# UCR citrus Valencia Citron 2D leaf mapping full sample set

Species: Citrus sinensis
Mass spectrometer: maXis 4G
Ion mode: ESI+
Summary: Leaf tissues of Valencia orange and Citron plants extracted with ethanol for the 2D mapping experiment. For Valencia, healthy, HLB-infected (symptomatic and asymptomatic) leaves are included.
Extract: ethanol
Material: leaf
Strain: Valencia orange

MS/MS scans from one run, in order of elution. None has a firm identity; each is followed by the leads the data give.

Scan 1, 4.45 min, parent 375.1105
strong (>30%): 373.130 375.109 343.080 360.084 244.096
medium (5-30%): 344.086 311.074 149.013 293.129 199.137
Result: The ion is C19H19O8+. A better scan would help confirm this.

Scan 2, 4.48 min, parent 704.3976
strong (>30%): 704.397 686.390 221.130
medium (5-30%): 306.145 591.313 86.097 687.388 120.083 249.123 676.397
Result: C34H54N7O9+; most likely C34H53N7O9 as [M+H]+. No structure assigned.
Peak assignments: 704.397 = C34H54N7O9+ precursor; 686.390 = C34H52N7O8+ (loss of H2O); 676.397 = C33H54N7O8+ (loss of CO); 249.123 = C13H17N2O3+; 221.130 = C17H17+; 86.097 = C5H12N+

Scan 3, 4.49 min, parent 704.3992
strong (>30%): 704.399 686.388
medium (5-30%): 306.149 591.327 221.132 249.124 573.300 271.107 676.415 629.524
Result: C34H54N7O9+; most likely C34H53N7O9 as [M+H]+. No structure assigned. A better scan would help confirm this.
Peak assignments: 704.399 = C34H54N7O9+ precursor; 686.388 = C34H52N7O8+ (loss of H2O); 271.107 = C15H15N2O3+; 249.124 = C13H17N2O3+; 221.132 = C17H17+

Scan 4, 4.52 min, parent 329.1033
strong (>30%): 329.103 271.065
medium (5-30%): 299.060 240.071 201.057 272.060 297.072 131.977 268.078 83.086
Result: The ion is C18H17O6+. A better scan would help confirm this. Some main peaks are unassigned, so the spectrum may be mixed.

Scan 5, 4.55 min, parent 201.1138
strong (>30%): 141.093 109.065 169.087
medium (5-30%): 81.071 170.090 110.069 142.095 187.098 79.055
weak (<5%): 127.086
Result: The ion is C10H17O4+. A better scan would help confirm this. Some main peaks are unassigned, so the spectrum may be mixed.

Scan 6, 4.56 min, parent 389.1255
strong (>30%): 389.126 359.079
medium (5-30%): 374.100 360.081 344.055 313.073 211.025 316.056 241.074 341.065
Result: The ion is C20H21O8+. A better scan would help confirm this.

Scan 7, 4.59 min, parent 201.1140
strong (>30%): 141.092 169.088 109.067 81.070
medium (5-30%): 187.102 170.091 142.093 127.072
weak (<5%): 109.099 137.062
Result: The ion is C10H17O4+. A better scan would help confirm this. Some main peaks are unassigned, so the spectrum may be mixed.

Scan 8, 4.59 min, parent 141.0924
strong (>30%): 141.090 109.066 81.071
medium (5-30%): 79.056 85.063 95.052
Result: Ion formula probably C8H13O2+. A better scan would help confirm this.
Peak assignments: 141.090 = C8H13O2+ precursor; 109.066 = C7H9O+ (loss of CH4O); 81.071 = C6H9+ (loss of C2H4O2)

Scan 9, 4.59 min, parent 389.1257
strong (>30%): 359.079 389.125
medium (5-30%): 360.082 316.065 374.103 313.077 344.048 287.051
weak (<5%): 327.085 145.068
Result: C20H21O8+; most likely C20H20O8 as [M+H]+. No structure assigned.

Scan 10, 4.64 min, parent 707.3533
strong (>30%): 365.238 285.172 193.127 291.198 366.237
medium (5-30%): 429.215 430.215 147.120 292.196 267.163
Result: Ion formula probably C33H55O16+. A better scan would help confirm this. Some main peaks are unassigned, so the spectrum may be mixed.

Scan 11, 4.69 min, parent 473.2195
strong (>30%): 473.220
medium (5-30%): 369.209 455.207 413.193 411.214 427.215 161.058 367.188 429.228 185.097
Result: Ion formula probably C26H33O8+.
Peak assignments: 473.220 = C26H33O8+ precursor; 455.207 = C26H31O7+ (loss of H2O); 429.228 = C25H33O6+ (loss of CO2); 413.193 = C24H29O6+ (loss of C2H4O2); 411.214 = C25H31O5+ (loss of CH2O3); 367.188 = C23H27O4+; 185.097 = C13H13O+; 161.058 = C10H9O2+

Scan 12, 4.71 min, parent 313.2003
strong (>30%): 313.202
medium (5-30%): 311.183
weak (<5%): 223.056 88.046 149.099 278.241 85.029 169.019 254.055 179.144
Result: No formula scored well. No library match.

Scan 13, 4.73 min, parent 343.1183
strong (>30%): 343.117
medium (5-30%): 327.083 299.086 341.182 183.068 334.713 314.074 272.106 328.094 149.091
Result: Ion formula probably C19H19O6+.

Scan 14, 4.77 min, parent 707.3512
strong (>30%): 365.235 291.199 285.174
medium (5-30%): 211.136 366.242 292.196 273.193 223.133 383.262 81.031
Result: Ion formula probably C33H55O16+. A better scan would help confirm this.

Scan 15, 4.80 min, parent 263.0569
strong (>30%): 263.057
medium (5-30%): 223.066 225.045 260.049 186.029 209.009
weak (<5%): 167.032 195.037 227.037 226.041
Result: Reads as siloxane background ion. A better scan would help confirm this.
